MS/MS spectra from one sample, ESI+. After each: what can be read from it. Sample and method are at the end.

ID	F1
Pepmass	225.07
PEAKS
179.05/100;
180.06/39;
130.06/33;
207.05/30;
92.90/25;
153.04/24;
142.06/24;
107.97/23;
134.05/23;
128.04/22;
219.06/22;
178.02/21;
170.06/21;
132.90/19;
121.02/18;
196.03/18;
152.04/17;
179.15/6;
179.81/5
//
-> Tentative composition C13H9N2O2+. RT 3.1 min.

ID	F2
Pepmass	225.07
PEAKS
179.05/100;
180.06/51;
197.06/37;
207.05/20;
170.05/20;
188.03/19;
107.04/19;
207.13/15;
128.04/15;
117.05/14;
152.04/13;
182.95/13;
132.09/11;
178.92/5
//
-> Tentative composition C13H9N2O2+. RT 3.2 min.

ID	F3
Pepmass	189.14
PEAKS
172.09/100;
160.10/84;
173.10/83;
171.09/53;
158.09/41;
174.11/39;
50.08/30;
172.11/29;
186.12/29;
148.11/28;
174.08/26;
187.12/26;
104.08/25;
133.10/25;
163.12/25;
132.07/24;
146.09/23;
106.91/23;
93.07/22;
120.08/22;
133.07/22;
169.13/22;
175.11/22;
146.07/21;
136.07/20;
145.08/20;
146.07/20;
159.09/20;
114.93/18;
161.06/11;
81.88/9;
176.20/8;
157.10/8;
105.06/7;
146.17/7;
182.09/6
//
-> Tentative composition C12H17N2+. A better scan would help confirm this. RT 10.8 min.

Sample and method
Study organism: Bacteria
Mass spectrometer: maXis
Sample metadata: method: maXis LC-MS/MS; health: cystic fibrosis; medium: ISP2; material: bacterial culture
Dataset: CF sputum bacterial isolates
MassIVE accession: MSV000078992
